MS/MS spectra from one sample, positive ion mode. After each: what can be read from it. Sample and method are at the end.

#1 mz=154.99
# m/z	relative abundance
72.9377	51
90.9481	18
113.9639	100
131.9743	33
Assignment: Likely inorganic or metal-containing ion. (p = 0.80). Retention time: 7.3 min.

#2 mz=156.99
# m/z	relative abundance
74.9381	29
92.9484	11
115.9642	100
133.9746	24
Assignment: Likely inorganic or metal-containing ion. (p = 0.80). Retention time: 7.3 min.

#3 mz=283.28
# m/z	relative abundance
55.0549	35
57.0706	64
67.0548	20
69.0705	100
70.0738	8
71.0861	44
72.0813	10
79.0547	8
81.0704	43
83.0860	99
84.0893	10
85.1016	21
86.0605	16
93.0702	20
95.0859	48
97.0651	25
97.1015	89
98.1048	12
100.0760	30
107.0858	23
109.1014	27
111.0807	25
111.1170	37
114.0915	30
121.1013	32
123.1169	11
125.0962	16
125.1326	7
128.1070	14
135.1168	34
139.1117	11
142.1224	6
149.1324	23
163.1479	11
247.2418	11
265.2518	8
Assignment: Small ions: 83.0860 C6H11+, 81.0704 C6H9+, 79.0547 C6H7+, 72.0813 C4H10N+, 71.0861 C5H11+, 69.0705 C5H9+, 67.0548 C5H7+. Retention time: 7.3 min.

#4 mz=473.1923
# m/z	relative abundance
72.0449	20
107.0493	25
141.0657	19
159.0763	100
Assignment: Small ions: 159.0763 C6H11N2O3+, 141.0657 C6H9N2O2+, 107.0493 C7H7O+, 72.0449 C3H6NO+. Retention time: 7.3 min.

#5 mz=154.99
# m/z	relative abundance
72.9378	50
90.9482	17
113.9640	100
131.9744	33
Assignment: Likely inorganic or metal-containing ion. (p = 0.80). Retention time: 7.3 min.

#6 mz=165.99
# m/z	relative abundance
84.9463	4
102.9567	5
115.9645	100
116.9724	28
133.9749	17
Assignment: Likely inorganic or metal-containing ion. (p = 0.80). Retention time: 7.3 min.

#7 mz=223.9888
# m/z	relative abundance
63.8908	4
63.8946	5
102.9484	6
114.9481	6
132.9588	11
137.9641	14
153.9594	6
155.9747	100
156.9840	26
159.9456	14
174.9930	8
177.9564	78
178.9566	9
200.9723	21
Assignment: Likely inorganic or metal-containing ion. (p = 0.80). Retention time: 7.3 min.

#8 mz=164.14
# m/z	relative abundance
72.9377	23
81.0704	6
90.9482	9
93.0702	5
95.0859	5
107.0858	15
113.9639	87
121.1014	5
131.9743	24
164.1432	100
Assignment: Unassigned. Retention time: 7.3 min.

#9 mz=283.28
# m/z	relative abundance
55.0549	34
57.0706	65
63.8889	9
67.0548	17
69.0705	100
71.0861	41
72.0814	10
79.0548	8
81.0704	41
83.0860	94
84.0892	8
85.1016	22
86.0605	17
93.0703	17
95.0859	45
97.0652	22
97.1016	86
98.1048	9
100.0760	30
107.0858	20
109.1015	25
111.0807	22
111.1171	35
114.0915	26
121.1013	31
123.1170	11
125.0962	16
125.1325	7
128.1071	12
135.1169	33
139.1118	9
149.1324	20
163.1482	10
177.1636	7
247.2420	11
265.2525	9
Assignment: Small ions: 83.0860 C6H11+, 81.0704 C6H9+, 79.0548 C6H7+, 72.0814 C4H10N+, 71.0861 C5H11+, 69.0705 C5H9+, 67.0548 C5H7+. Retention time: 7.3 min.

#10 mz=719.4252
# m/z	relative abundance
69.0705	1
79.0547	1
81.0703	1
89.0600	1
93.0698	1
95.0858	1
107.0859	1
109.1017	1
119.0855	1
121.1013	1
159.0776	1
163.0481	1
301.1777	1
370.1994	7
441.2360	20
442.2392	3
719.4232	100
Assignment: Small ions: 119.0855 C9H11+, 109.1017 C8H13+, 95.0858 C7H11+, 89.0600 C4H9O2+, 69.0705 C5H9+. Retention time: 7.3 min.

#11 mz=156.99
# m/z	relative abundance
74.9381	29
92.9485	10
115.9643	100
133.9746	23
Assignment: Likely inorganic or metal-containing ion. (p = 0.80). Retention time: 7.4 min.

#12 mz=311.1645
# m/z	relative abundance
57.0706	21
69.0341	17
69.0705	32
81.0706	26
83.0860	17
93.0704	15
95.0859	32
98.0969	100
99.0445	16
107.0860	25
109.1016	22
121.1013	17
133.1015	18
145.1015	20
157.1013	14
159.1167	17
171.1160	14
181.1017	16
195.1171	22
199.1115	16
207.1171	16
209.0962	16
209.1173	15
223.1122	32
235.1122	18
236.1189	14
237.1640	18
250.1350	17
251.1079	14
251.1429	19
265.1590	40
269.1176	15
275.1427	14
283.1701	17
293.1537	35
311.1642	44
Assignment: Small ions: 159.1167 C12H15+, 157.1013 C12H13+, 109.1016 C8H13+, 107.0860 C8H11+, 99.0445 C5H7O2+, 98.0969 C6H12N+, 95.0859 C7H11+, 93.0704 C7H9+, 83.0860 C6H11+, 69.0705 C5H9+, 69.0341 C4H5O+. Retention time: 7.4 min.

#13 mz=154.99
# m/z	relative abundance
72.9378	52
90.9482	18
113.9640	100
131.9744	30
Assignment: Likely inorganic or metal-containing ion. (p = 0.80). Retention time: 7.4 min.

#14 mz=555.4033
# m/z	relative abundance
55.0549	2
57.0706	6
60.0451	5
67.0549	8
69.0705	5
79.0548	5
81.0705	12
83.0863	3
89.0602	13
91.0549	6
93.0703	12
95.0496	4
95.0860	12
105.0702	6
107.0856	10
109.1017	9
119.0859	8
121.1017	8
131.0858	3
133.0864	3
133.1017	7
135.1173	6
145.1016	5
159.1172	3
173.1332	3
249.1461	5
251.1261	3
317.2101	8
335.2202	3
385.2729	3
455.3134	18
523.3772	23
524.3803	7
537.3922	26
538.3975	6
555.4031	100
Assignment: Small ions: 173.1332 C13H17+, 159.1172 C12H15+, 131.0858 C10H11+, 119.0859 C9H11+, 109.1017 C8H13+, 107.0856 C8H11+, 105.0702 C8H9+, 95.0860 C7H11+, 95.0496 C6H7O+, 93.0703 C7H9+, 89.0602 C4H9O2+, 81.0705 C6H9+, 79.0548 C6H7+. Commonly read as 89.0602 (polyethylene glycol unit), though other structures fit. Retention time: 7.4 min.

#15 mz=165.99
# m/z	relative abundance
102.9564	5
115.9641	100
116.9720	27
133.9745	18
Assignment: Likely inorganic or metal-containing ion. (p = 0.80). Retention time: 7.4 min.

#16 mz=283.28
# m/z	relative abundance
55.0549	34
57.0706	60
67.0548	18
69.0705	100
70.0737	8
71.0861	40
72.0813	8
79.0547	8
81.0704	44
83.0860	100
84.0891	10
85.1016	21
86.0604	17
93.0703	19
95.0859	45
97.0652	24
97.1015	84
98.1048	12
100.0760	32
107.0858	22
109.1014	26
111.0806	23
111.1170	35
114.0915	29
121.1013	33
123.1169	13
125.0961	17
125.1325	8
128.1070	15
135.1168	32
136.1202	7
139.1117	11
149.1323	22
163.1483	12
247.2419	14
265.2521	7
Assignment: Small ions: 83.0860 C6H11+, 81.0704 C6H9+, 79.0547 C6H7+, 72.0813 C4H10N+, 71.0861 C5H11+, 69.0705 C5H9+, 67.0548 C5H7+. Retention time: 7.4 min.

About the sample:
Organism: Euphorbiaceae
Instrument: Q-Exactive Plus
Preparation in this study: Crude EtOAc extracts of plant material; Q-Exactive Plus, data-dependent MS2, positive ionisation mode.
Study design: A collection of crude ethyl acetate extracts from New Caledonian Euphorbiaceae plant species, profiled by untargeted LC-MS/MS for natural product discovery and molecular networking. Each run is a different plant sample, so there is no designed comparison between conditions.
Method: Q-Exactive Plus, ddMS2, positive mode
Extract: ethyl acetate
Material: plant crude extract
Setting: New Caledonia
Project: New Caledonian Euphorbiaceae part1
Repository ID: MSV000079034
